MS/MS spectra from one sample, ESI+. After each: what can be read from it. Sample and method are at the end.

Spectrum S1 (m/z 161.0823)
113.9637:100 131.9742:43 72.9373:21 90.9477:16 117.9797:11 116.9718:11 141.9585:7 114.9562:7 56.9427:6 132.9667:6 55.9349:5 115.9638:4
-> Likely inorganic or metal-containing ion. (p = 0.80). RT 0.0 min.

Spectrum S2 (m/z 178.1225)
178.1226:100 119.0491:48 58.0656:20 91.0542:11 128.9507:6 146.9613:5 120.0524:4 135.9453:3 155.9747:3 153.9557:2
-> Mass differences fit C3H9N to 119.0491. Tentatively trimethyl(phenacyl)azanium, C[N+](C)(C)CC(=O)c1ccccc1 or a related isomer (C11H16NO, [M]+). (p = 0.51). RT 0.1 min.
Possible structures for C11H16NO [M]+ (probability): trimethyl(phenacyl)azanium, C[N+](C)(C)CC(=O)c1ccccc1 44%; something else 56%

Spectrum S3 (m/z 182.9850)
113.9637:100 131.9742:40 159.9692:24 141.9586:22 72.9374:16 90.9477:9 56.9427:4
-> Likely inorganic or metal-containing ion. (p = 0.80). RT 0.1 min.

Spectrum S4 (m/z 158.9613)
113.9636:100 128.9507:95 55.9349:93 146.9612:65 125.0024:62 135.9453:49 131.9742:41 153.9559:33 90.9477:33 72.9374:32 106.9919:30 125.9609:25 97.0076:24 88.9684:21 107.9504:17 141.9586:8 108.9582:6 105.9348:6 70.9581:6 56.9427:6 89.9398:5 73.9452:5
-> Likely inorganic or metal-containing ion. (p = 0.80). RT 0.1 min.

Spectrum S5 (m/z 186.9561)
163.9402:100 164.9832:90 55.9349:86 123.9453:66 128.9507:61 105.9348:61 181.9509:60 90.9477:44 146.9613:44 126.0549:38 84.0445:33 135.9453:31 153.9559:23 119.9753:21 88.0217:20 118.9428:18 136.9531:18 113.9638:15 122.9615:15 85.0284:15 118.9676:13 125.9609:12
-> Likely inorganic or metal-containing ion. (p = 0.80). RT 0.1 min.

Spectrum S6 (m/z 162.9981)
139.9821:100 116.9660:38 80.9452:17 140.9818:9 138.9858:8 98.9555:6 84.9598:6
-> Likely inorganic or metal-containing ion. (p = 0.80). RT 0.1 min.

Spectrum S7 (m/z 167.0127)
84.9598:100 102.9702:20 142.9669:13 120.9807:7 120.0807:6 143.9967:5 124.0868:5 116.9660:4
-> Likely calcium adduct ion: CaC5H7N2O2+. (p = 0.86). RT 0.1 min.

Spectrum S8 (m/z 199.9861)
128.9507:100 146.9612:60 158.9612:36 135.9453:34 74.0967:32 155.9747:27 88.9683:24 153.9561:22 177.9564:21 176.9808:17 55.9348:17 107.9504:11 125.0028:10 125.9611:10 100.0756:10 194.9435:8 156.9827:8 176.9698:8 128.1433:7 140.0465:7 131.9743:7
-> Likely inorganic or metal-containing ion. (p = 0.80). RT 0.1 min.

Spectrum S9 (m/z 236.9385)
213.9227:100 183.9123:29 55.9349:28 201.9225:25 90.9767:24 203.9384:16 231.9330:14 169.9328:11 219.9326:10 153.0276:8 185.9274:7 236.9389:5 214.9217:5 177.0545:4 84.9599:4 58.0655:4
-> Likely inorganic or metal-containing ion. (p = 0.80). RT 0.1 min.

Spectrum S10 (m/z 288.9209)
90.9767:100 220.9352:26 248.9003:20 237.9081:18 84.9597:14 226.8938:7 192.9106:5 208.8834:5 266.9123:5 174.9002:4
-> Likely inorganic or metal-containing ion. (p = 0.80). RT 0.1 min.

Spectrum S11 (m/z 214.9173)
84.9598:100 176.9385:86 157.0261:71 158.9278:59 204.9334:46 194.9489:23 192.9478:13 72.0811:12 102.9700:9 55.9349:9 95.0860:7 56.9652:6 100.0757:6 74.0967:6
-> Likely inorganic or metal-containing ion. (p = 0.80). RT 0.1 min.

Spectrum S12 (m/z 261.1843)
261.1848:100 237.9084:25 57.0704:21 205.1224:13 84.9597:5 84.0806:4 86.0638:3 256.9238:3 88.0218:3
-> Mass differences fit C4H8 to 205.1224. Fragments with one fitting formula: 84.0806 C5H10N+, 57.0704 C4H9+. RT 0.2 min.

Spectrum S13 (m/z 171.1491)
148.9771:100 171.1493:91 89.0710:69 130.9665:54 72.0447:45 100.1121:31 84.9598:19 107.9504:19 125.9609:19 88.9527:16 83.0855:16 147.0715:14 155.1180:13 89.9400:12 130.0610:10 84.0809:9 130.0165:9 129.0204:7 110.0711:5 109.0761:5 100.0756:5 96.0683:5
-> C9H19N2O+; most likely C9H18N2O as [M+H]+. No structure assigned. Some main peaks are unassigned, so the spectrum may be mixed. RT 0.2 min.

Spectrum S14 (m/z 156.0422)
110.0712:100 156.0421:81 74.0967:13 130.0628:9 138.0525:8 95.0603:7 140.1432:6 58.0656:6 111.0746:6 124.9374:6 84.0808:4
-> Ion formula probably C3H11NO4P+. The call may need more than this one scan. Some main peaks are unassigned, so the spectrum may be mixed. RT 0.2 min.

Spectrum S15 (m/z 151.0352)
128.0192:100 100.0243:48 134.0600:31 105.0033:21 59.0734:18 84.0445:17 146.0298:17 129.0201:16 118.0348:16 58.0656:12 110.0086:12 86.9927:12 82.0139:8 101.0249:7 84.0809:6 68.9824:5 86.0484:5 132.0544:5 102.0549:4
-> Likely magnesium adduct ion: MgC5H7N2O2+. (p = 0.65). RT 0.2 min.

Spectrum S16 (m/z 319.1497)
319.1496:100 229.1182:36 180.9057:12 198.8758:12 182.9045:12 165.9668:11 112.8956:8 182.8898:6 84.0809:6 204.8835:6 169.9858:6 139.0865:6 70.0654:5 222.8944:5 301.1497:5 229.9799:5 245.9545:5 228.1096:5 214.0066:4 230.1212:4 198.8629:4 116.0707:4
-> Mass differences fit C6H12O6 to 139.0865, C8H13NO5 to 116.0707. Composition C13H23N2O7+; not identified further. This scan alone may not settle the call. RT 0.3 min.

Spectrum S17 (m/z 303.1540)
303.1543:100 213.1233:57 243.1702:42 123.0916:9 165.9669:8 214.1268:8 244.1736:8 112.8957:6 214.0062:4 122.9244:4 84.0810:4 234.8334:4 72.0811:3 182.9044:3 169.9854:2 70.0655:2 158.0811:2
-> Mass differences fit C6H12O6 to 123.0916. Fragments with one fitting formula: 123.0916 C7H11N2+, 84.0810 C5H10N+, 72.0811 C4H10N+. Tentative formulas, best first: C13H23N2O6+ (51% of fragment height). Top candidate: [M+H]+ of C13H22N2O6. RT 0.3 min.

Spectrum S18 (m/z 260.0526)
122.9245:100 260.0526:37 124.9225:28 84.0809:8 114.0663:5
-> Ion formula probably C6H15NO8P+. This scan alone may not settle the call. Some main peaks are unassigned, so the spectrum may be mixed. RT 0.3 min.

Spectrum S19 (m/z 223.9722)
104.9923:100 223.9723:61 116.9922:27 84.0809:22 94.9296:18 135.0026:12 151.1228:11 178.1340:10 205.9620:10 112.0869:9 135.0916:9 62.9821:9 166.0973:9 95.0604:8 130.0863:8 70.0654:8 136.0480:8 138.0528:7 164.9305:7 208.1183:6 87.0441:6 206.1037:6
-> Mass differences fit C5H7NO3 to 94.9296. RT 0.3 min.

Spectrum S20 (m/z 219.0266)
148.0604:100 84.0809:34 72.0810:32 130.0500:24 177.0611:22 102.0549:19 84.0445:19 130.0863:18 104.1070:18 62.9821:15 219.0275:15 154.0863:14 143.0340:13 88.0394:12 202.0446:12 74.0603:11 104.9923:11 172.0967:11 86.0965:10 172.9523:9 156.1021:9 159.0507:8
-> Fragments with one fitting formula: 130.0500 C5H8NO3+, 102.0549 C4H8NO2+, 88.0394 C3H6NO2+, 84.0445 C4H6NO+, 74.0603 C3H8NO+. RT 0.3 min.

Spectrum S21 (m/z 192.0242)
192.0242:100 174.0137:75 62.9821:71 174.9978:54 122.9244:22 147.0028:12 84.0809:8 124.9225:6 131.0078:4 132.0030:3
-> Mass differences fit NH3 to 174.9978, H2O to 174.0137, CH3NO to 147.0028, C5H7NO3 to 62.9821. RT 0.3 min.

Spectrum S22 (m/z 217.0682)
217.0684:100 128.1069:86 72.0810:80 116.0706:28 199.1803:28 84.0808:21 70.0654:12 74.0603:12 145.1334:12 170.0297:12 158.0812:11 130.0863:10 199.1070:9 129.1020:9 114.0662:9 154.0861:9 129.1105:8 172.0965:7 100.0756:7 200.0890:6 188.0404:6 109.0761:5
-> Fragments with one fitting formula: 109.0761 C6H9N2+, 74.0603 C3H8NO+, 70.0654 C4H8N+. RT 0.3 min.

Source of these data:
Organism or sample type: Mus musculus
Instrument: Q Exactive
Preparation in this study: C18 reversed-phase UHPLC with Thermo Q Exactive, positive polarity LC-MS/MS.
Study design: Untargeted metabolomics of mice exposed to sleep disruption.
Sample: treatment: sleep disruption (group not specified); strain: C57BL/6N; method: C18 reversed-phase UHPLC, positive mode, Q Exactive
Study: ONR MouseStudy
Accession: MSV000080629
